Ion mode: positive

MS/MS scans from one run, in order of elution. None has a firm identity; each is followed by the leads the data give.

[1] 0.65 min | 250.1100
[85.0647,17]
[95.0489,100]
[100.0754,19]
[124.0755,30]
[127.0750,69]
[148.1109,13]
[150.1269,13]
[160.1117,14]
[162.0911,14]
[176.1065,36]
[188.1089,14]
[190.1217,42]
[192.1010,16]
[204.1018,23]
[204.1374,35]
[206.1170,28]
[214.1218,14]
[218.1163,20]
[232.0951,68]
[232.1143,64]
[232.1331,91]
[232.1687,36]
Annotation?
Ion formula probably C10H20NO4S+.

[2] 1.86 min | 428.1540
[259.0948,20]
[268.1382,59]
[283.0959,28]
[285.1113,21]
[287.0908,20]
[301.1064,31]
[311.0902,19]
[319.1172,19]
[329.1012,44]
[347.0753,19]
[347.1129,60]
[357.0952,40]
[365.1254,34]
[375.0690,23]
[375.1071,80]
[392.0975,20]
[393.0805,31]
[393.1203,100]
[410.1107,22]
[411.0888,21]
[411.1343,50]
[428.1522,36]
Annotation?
Likely formula C19H22O10 ([M+NH4]+, ion C19H26NO10+).

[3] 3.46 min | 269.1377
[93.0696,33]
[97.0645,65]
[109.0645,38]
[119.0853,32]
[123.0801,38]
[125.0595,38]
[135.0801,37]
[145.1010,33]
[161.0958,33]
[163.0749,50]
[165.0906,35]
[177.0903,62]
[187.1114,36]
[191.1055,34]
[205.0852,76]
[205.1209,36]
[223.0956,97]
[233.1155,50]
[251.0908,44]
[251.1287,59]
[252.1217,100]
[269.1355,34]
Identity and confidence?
Likely formula C14H20O5 ([M+H]+, ion C14H21O5+). (p = 0.94).
Peak formulas, by exact mass: 269.1355 precursor; 223.0956 C12H15O4+ loss of C2H6O; 205.1209 C13H17O2+ loss of CH2O2 + H2O; 205.0852 C12H13O3+ loss of C2H8O2; 191.1055 C12H15O2+ loss of C2H6O3; 187.1114 C13H15O+ loss of CH6O4; 177.0903 C11H13O2+ loss of C3H8O3; 165.0906 C10H13O2+; 163.0749 C10H11O2+; 161.0958 C11H13O+; 135.0801 C9H11O+; 125.0595 C7H9O2+; 123.0801 C8H11O+; 119.0853 C9H11+; 109.0645 C7H9O+; 97.0645 C6H9O+; 93.0696 C7H9+

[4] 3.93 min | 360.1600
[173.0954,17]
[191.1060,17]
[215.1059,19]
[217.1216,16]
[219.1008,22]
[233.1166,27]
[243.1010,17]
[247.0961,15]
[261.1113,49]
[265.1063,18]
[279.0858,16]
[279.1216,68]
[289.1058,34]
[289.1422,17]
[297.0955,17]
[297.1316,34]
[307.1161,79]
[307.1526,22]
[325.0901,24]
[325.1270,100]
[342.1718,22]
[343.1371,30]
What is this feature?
No annotation.

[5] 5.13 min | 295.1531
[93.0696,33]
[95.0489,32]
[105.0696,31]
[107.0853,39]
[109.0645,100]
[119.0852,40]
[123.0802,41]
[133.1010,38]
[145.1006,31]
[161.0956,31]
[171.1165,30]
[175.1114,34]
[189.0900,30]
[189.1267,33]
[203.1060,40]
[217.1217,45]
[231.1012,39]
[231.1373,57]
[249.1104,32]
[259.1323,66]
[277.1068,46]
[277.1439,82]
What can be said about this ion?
Likely formula C16H22O5 ([M+H]+, ion C16H23O5+). (p = 0.77).
Chance of each structure for C16H22O5 [M+H]+: CC1=C(C=O)OC2OC3(C)CCC4C(C)CCC1C24OO3, p=0.15; C=C1C(=O)OC2OC3(C)CCC4C(C)CCC1(C)C24OO3, p=0.06; CC1CCC2C(C)C(=O)OC3OC4(C)CCC1C32C(=O)O4, p=0.04; none of these, p=0.75
Peak formulas, by exact mass: 259.1323 C16H19O3+ loss of 2 H2O; 231.1373 C15H19O2+ loss of CH2O2 + H2O; 231.1012 C14H15O3+ loss of C2H8O2; 217.1217 C14H17O2+ loss of C2H6O3; 203.1060 C13H15O2+ loss of C3H8O3; 189.1267 C13H17O+; 189.0900 C12H13O2+; 175.1114 C12H15O+; 171.1165 C13H15+; 161.0956 C11H13O+; 123.0802 C8H11O+; 119.0852 C9H11+; 109.0645 C7H9O+; 107.0853 C8H11+; 105.0696 C8H9+; 95.0489 C6H7O+; 93.0696 C7H9+

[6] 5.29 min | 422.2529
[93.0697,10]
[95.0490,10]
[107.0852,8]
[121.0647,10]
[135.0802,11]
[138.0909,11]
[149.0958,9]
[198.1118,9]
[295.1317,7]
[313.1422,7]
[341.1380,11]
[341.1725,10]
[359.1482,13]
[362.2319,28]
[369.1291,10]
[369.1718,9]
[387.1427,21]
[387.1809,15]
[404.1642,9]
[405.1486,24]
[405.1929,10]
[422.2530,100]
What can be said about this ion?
The ion is C23H36NO6+. A better scan would help confirm this. (p = 0.94).
Peak formulas, by exact mass: 422.2530 precursor; 362.2319 C21H32NO4+ loss of C2H4O2; 341.1725 C21H25O4+ loss of C2H11NO2; 198.1118 C10H16NO3+; 149.0958 C10H13O+; 138.0909 C8H12NO+; 135.0802 C9H11O+; 121.0647 C8H9O+; 107.0852 C8H11+; 95.0490 C6H7O+; 93.0697 C7H9+

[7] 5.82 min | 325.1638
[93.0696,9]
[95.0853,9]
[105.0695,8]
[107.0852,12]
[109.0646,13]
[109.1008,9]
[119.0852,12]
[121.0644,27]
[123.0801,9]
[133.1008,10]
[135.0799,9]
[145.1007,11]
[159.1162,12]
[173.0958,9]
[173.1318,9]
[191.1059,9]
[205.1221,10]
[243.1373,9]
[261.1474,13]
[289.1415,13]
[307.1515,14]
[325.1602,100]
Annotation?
Losses from the precursor: 2 H2O to 289.1415, CH2O2 + H2O to 261.1474. By mass alone: 173.1318 C13H17+, 159.1162 C12H15+, 135.0799 C9H11O+, 123.0801 C8H11O+, 121.0644 C8H9O+, 119.0852 C9H11+, 109.1008 C8H13+, 109.0646 C7H9O+, 107.0852 C8H11+, 105.0695 C8H9+, 95.0853 C7H11+, 93.0696 C7H9+.

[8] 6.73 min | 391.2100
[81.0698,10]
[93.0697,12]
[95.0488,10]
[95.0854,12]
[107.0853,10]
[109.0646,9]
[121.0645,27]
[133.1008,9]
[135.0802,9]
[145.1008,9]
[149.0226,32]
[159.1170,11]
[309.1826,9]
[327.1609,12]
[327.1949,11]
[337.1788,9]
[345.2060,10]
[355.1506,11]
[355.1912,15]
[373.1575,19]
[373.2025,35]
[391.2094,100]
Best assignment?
Ion formula probably C22H31O6+. (p = 0.88).
Peak formulas, by exact mass: 391.2094 precursor; 345.2060 C21H29O4+ loss of CH2O2; 337.1788 C22H25O3+ loss of 3 H2O; 327.1949 C21H27O3+ loss of CH2O2 + H2O; 159.1170 C12H15+; 149.0226 C8H5O3+; 135.0802 C9H11O+; 121.0645 C8H9O+; 109.0646 C7H9O+; 107.0853 C8H11+; 95.0854 C7H11+; 95.0488 C6H7O+; 93.0697 C7H9+; 81.0698 C6H9+

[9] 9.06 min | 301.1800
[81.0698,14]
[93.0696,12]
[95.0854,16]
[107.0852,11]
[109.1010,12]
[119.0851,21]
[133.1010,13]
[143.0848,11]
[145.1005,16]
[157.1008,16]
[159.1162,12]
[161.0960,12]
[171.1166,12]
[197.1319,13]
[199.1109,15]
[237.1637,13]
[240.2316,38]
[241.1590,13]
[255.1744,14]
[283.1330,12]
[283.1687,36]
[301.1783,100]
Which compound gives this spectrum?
The ion is C19H25O3+. (p = 1.00).
Peak formulas, by exact mass: 301.1783 precursor; 283.1687 C19H23O2+ loss of H2O; 255.1744 C18H23O+ loss of CH2O2; 237.1637 C18H21+ loss of CH2O2 + H2O; 199.1109 C14H15O+; 197.1319 C15H17+; 171.1166 C13H15+; 161.0960 C11H13O+; 159.1162 C12H15+; 157.1008 C12H13+; 143.0848 C11H11+; 119.0851 C9H11+; 109.1010 C8H13+; 107.0852 C8H11+; 95.0854 C7H11+; 93.0696 C7H9+; 81.0698 C6H9+

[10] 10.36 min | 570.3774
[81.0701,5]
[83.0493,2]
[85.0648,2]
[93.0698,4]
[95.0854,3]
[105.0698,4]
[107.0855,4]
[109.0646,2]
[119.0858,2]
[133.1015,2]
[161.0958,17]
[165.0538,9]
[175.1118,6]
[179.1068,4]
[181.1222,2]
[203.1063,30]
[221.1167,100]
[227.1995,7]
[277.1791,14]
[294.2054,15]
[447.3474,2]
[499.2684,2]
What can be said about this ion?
Ranked ion formulas (unconfirmed): C34H52NO6+ (score 0.86, explains 95%). If C34H52NO6+: assigned ions: 294.2054 C17H28NO3+, 277.1791 C17H25O3+, 227.1995 C14H27O2+, 221.1167 C13H17O3+, 203.1063 C13H15O2+, 175.1118 C12H15O+, 165.0538 C9H9O3+, 161.0958 C11H13O+, 107.0855 C8H11+, 105.0698 C8H9+, 93.0698 C7H9+, 81.0701 C6H9+.

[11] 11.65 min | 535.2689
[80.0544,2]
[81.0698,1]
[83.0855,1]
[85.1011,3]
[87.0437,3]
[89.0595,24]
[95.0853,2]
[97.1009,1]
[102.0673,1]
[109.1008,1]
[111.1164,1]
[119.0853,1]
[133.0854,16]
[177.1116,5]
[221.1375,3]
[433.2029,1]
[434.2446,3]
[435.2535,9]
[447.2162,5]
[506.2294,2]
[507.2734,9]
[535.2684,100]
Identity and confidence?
Losses from the precursor: CO to 507.2734. By mass alone: 109.1008 C8H13+, 95.0853 C7H11+, 89.0595 C4H9O2+, 87.0437 C4H7O2+, 85.1011 C6H13+. Possible markers: 89.0595 (polyethylene glycol unit). Ranked ion formulas (unconfirmed): C32H39O7+ (score 0.42, explains 88%).

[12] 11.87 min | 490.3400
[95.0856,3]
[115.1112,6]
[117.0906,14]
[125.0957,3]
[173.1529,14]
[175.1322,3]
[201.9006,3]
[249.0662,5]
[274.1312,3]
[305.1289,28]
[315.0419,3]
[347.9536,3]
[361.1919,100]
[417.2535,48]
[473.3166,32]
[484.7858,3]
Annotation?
By mass alone: 173.1529 C10H21O2+, 117.0906 C6H13O2+, 115.1112 C7H15O+.

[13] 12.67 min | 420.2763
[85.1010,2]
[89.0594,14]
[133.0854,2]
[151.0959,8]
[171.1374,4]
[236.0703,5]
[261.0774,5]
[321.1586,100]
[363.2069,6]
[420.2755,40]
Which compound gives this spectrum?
By mass alone: 89.0594 C4H9O2+. Ranked ion formulas (unconfirmed): C21H42NO5S+ (score 0.25, explains 75%).
